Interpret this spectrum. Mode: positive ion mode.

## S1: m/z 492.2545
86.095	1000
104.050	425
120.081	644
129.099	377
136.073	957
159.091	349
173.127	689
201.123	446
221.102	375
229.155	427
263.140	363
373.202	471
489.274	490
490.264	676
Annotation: Fragments with one fitting formula: 159.091 C10H11N2+, 120.081 C8H10N+, 86.095 C5H12N+. RT = 188 s

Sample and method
Source: Mus musculus
MS platform: maXis
Preparation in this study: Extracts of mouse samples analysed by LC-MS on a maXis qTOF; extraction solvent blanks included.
Sample: genotype: Iga knockout; model: MUP-uPA
Project: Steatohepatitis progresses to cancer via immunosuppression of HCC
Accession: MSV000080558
